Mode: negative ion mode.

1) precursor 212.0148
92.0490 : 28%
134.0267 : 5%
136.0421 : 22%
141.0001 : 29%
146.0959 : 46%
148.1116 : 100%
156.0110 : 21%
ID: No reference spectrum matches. No confident formula. The spectrum may be mixed. tR 444 s. CE 30.

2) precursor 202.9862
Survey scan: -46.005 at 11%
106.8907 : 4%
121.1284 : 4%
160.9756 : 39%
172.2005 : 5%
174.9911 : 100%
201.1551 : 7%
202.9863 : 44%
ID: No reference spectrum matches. Tentative formulas, best first: C6H4ClN2O4-, score 0.09. tR 444 s. CE 30.

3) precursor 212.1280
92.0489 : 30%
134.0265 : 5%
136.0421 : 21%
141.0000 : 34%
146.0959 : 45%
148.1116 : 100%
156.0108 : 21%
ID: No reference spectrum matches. No confident formula. Losses from the precursor: CH2O2 + H2O to 148.1116. The spectrum may be mixed. tR 444 s. CE 30.

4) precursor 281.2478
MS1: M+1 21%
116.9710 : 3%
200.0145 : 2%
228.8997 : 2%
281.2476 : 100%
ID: Composition C18H33O2-; not identified further. This scan alone may not settle the call. tR 445 s. CE 30.

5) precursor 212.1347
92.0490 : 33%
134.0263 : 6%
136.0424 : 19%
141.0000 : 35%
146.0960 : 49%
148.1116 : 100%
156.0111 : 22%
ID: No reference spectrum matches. No confident formula. The spectrum may be mixed. tR 445 s. CE 30.

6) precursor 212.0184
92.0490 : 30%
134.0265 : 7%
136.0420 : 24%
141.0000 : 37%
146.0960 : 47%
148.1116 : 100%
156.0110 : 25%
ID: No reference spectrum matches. No confident formula. The spectrum may be mixed. tR 446 s. CE 30.

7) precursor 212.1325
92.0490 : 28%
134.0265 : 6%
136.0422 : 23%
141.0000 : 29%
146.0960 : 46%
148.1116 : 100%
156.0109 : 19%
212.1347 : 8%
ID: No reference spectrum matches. No confident formula. The spectrum may be mixed. tR 446 s. CE 30.

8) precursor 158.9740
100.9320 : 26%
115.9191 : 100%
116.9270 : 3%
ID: Likely inorganic or metal-containing ion. Confidence 0.80. tR 446 s. CE 30.

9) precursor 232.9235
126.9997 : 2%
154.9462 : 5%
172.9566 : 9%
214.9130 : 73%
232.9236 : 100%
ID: Likely inorganic or metal-containing ion. Confidence 0.80. tR 446 s. CE 30.

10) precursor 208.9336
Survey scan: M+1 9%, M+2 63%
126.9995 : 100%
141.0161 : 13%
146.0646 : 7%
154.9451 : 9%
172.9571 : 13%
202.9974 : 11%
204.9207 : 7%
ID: Reads as magnesium adduct ion (MgC3H2O7Cl-). Confidence 0.50. tR 446 s. CE 30.

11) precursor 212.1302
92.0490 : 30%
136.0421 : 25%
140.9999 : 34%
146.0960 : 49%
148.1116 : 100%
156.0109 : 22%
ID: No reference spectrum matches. No confident formula. Losses from the precursor: CH2O2 + H2O to 148.1116. The spectrum may be mixed. tR 447 s. CE 30.

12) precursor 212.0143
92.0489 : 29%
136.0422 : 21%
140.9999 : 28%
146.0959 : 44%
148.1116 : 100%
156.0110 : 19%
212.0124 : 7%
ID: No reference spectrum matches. No confident formula. The spectrum may be mixed. tR 447 s. CE 30.

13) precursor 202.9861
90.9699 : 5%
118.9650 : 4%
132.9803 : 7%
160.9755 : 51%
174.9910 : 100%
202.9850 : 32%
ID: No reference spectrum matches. Tentative formulas, best first: C6H4ClN2O4-, score 0.12. tR 447 s. CE 30.

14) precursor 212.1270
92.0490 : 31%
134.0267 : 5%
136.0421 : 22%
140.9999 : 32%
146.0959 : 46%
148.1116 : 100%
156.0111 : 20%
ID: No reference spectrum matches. No confident formula. The spectrum may be mixed. tR 447 s. CE 30.

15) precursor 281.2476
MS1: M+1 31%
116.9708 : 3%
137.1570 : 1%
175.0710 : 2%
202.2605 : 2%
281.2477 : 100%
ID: Composition C18H33O2-; not identified further. This scan alone may not settle the call. tR 448 s. CE 30.

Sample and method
Sample origin: Homo sapiens
Instrument: Thermo Q Exactive Plus Orbitrap
Study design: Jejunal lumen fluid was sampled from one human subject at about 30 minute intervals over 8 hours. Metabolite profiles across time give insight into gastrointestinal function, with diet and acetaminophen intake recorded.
Sample metadata: material: jejunum lumen supernatant; time: time point 20; method: CSH, negative mode; factor: Time point 20
Project: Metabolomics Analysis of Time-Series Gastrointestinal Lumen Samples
